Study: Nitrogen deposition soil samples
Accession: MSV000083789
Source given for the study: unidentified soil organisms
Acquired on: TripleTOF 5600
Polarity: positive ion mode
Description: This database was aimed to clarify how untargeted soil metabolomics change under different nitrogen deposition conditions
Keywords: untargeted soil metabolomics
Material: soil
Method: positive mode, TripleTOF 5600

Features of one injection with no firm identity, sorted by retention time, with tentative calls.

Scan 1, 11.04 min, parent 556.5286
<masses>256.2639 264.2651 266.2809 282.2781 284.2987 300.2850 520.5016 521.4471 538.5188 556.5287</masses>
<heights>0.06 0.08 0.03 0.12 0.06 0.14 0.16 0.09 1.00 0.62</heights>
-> Ion formula probably C34H70NO4+. This ion alone may not settle the call. Confidence 0.90.
Annotated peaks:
- 256.2639 C16H34NO+
- 282.2781 C18H36NO+
- 538.5188 C34H68NO3+ (loss of H2O)
- 556.5287 C34H70NO4+ (precursor)

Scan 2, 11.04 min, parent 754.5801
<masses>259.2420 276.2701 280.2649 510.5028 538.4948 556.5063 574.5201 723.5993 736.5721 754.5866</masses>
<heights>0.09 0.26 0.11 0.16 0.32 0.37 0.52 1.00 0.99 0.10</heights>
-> Composition C43H80NO9+; not identified further. Confidence 1.00.
Annotated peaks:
- 259.2420 C19H31+
- 276.2701 C19H34N+
- 280.2649 C18H34NO+
- 510.5028 C36H64N+
- 556.5063 C37H66NO2+ (loss of C6H14O7)
- 574.5201 C37H68NO3+ (loss of C6H12O6)
- 736.5721 C43H78NO8+ (loss of H2O)
- 754.5866 C43H80NO9+ (precursor)

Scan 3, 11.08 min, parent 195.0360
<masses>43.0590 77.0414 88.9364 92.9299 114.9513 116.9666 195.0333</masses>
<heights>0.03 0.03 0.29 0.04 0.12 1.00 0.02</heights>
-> Reads as inorganic or metal-containing ion. Confidence 0.80.

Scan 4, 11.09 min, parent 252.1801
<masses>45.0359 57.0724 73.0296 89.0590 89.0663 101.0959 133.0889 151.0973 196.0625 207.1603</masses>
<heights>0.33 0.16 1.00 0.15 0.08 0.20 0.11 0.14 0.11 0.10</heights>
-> [M+NH4]+ of C11H22O5; best candidate, uncertain: 2-[2-(2-butoxyethoxy)ethoxy]ethyl formate, CCCCOCCOCCOCCOC=O. Class: Carboxylic acids and derivatives. Confidence 0.52.
Annotated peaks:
- 73.0296 C3H5O2+ (loss of C8H21NO3)
- 89.0590 C4H9O2+ (loss of C7H17NO3)
- 101.0959 C6H13O+ (loss of C5H13NO4)
- 151.0973 C6H15O4+ (loss of C5H11NO)
- 207.1603 C10H23O4+ (loss of CH3NO)
Possible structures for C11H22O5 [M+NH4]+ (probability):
- 0.52 2-[2-(2-butoxyethoxy)ethoxy]ethyl formate, CCCCOCCOCCOCCOC=O
- 0.48 something else

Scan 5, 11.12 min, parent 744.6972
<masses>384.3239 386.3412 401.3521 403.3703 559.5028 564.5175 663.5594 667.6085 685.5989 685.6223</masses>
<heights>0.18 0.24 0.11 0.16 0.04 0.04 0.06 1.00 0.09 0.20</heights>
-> Tentative formulas, best first: C47H90N3O3+, score 0.42. Precursor loses C3H9N to 685.6223.

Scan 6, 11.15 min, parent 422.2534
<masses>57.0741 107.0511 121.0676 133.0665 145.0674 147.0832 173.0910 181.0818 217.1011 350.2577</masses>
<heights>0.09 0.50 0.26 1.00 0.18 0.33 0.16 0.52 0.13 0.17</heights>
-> Ion formula probably C23H36NO6+. This ion alone may not settle the call. Some main peaks are unassigned, so the spectrum may be mixed.

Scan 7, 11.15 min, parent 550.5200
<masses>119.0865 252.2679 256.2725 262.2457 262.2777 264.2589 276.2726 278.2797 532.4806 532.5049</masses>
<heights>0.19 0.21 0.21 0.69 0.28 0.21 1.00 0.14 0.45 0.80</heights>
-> Ion formula probably C35H68NO3+. This scan alone may not settle the call.

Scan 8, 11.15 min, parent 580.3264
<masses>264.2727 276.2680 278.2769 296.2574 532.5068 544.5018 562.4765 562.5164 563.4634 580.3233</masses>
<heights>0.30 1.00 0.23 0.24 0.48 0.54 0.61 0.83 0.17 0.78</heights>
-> No annotation.

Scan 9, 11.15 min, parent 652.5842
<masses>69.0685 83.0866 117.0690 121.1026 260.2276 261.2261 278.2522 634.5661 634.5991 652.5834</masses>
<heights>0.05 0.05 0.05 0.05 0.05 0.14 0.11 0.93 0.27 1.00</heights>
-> Ion formula probably C40H78NO5+. This scan alone may not settle the call.

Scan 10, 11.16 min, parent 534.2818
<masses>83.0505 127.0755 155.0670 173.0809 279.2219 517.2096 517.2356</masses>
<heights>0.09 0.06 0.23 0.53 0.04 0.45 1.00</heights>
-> Ion formula probably C32H40NO6+. This ion alone may not settle the call.

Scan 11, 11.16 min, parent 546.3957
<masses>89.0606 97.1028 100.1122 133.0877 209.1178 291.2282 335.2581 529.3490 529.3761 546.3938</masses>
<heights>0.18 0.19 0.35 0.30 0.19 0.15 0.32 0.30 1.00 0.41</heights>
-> Fragments with one fitting formula: 100.1122 C6H14N+, 89.0606 C4H9O2+. Often a marker: 89.0606 (polyethylene glycol unit); isomers are possible.

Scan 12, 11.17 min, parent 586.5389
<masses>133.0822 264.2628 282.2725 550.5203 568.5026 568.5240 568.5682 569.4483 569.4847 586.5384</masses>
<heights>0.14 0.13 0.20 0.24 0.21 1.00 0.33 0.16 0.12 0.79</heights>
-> Ion C35H72NO5+, likely [M+H]+ of C35H71NO5; structure open.

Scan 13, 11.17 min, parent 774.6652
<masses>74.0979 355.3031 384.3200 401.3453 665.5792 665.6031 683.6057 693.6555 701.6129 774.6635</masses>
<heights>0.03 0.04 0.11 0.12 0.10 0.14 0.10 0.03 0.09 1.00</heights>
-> Precursor loses C3H9NO2 to 683.6057. Fragments with one fitting formula: 74.0979 C4H12N+.

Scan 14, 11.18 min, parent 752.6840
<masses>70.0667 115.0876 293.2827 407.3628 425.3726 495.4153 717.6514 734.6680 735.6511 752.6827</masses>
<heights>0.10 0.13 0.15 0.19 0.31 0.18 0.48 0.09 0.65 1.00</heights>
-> Precursor loses H2O + NH3 to 717.6514. Fragments with one fitting formula: 115.0876 C5H11N2O+.

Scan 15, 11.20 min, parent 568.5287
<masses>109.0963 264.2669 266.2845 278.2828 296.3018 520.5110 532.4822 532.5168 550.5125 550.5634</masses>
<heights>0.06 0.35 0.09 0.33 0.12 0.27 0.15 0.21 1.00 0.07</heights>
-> Ion formula probably C35H70NO4+. This scan alone may not settle the call.

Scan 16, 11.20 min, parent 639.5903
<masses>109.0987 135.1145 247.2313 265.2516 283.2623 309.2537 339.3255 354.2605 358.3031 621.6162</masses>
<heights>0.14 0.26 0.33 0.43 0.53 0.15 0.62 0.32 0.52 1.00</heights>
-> Ion formula probably C40H79O5+.

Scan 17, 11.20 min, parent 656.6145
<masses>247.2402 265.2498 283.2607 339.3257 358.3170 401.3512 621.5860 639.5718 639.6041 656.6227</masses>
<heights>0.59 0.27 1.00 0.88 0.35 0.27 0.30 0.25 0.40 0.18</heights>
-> Ion formula probably C40H82NO5+. This scan alone may not settle the call. Confidence 0.88.
Annotated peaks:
- 247.2402 C18H31+
- 283.2607 C18H35O2+
- 339.3257 C22H43O2+
- 621.5860 C40H77O4+ (loss of H2O + NH3)
- 656.6227 C40H82NO5+ (precursor)

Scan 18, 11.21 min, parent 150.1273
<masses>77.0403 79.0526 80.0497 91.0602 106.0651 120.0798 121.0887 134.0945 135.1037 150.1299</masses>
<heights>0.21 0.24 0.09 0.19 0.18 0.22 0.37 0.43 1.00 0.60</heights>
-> Fragments with one fitting formula: 106.0651 C7H8N+, 80.0497 C5H6N+.

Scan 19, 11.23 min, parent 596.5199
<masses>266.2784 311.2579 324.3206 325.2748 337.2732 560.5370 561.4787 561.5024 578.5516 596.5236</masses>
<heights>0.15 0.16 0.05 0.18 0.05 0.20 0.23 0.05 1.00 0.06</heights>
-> Ion formula probably C36H70NO5+. This scan alone may not settle the call. Some main peaks are unassigned, so the spectrum may be mixed.

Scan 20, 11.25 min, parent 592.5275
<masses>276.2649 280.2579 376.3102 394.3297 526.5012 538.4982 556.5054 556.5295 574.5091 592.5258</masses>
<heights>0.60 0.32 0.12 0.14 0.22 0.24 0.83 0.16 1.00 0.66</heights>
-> Composition C37H70NO4+; not identified further. This scan alone may not settle the call.

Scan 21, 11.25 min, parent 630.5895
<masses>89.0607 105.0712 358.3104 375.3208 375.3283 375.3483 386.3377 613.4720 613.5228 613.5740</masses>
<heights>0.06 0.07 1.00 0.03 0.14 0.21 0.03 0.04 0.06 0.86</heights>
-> Ion C40H76N3O2+, likely [M+NH4]+ of C40H72N2O2; structure open. Confidence 0.79.
Annotated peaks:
- 105.0712 C8H9+
- 358.3104 C24H40NO+
- 375.3283 C25H43O2+
Possible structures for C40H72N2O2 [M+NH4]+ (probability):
- 0.27 CCCCCCCCCCCCCCCC(=O)NCc1cccc(CNC(=O)CCCCCCCCCCCCCCC)c1
- 0.24 CCCCCCCCCCCCCCCC(=O)NCc1ccc(CNC(=O)CCCCCCCCCCCCCCC)cc1
- 0.49 something else

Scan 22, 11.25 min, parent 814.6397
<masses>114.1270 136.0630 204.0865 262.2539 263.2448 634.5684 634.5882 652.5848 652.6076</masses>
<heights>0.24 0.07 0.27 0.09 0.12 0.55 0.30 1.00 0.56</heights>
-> Precursor loses C6H10O5 to 652.5848. Fragments with one fitting formula: 114.1270 C7H16N+.

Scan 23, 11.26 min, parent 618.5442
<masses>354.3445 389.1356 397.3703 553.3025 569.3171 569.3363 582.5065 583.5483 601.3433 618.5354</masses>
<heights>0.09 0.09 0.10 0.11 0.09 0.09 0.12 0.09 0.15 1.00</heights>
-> Unassigned.

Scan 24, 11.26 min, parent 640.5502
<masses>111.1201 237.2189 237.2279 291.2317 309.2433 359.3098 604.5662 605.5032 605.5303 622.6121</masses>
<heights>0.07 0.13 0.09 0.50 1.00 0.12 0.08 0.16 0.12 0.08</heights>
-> Ion formula probably C38H74NO6+. This scan alone may not settle the call. Confidence 0.78.
Annotated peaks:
- 291.2317 C19H31O2+
- 309.2433 C19H33O3+

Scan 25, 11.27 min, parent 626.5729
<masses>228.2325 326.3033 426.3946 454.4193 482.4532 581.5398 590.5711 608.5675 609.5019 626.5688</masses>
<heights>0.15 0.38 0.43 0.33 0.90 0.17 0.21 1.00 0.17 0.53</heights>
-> Ion formula probably C38H76NO5+. Confidence 0.73.
Annotated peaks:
- 228.2325 C14H30NO+
- 326.3033 C20H40NO2+
- 426.3946 C26H52NO3+
- 482.4532 C30H60NO3+ (loss of C8H16O2)
- 626.5688 C38H76NO5+ (precursor)

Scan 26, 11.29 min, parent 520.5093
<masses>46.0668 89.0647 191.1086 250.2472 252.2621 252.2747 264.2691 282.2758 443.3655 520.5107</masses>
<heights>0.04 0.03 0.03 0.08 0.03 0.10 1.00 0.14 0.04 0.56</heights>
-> Composition C34H66NO2+; not identified further. Class: Sphingolipids. This scan alone may not settle the call. Confidence 0.98.
Annotated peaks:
- 264.2691 C18H34N+
- 520.5107 C34H66NO2+ (precursor)

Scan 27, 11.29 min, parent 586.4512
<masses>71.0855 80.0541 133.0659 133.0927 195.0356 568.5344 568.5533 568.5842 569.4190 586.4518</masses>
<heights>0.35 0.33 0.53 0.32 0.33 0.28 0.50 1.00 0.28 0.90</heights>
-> Fragments with one fitting formula: 71.0855 C5H11+.

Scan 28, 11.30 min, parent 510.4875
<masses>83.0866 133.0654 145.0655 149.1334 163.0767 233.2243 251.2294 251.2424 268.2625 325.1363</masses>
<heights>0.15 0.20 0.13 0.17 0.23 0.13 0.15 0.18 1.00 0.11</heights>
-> Ion C32H64NO3+, likely [M+H]+ of C32H63NO3; structure open. Confidence 0.74.
Annotated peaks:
- 83.0866 C6H11+
- 133.0654 C9H9O+
- 149.1334 C11H17+
- 233.2243 C17H29+
- 268.2625 C17H34NO+

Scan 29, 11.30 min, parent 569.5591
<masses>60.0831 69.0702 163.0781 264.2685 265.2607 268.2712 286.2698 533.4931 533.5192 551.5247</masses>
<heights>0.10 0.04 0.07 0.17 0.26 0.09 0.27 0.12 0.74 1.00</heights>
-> Ion formula probably C35H73N2O3+. This ion alone may not settle the call. Confidence 0.79.
Annotated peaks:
- 69.0702 C5H9+
- 264.2685 C18H34N+

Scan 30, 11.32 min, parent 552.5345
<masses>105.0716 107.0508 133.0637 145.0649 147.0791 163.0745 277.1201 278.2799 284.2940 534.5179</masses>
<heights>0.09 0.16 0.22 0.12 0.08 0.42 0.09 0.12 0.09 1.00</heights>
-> Composition C35H70NO3+; not identified further.

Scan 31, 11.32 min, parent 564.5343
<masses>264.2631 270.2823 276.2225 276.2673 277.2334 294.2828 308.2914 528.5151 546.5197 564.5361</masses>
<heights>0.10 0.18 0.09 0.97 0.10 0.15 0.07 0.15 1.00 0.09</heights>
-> Ion C36H70NO3+, likely [M+H]+ of C36H69NO3; structure open. Class: Sphingolipids. This scan alone may not settle the call. Confidence 0.92.
Annotated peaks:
- 276.2673 C19H34N+
- 528.5151 C36H66NO+ (loss of 2 H2O)
- 546.5197 C36H68NO2+ (loss of H2O)
- 564.5361 C36H70NO3+ (precursor)

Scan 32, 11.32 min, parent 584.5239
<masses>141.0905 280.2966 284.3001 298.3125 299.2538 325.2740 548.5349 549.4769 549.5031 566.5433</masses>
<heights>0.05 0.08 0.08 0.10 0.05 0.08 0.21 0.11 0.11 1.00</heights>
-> Composition C35H70NO5+; not identified further. Some main peaks are unassigned, so the spectrum may be mixed.

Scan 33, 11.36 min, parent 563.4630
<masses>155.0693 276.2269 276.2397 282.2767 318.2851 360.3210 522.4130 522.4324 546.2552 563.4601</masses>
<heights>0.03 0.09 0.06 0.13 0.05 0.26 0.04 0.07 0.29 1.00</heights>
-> Composition C33H64NaO5+; not identified further. This ion alone may not settle the call.

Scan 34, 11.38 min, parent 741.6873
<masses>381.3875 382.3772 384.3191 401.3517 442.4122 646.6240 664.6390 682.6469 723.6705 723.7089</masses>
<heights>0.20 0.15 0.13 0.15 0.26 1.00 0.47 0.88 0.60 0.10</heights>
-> Tentative formulas, best first: C48H89N2O3+, score 0.66. If right, neutral C48H88N2O3, [M+H]+. Assuming C48H89N2O3+: main product ions: 723.6705 C48H87N2O2+, 682.6469 C46H84NO2+, 664.6390 C46H82NO+, 646.6240 C46H80N+, 401.3517 C26H45N2O+.
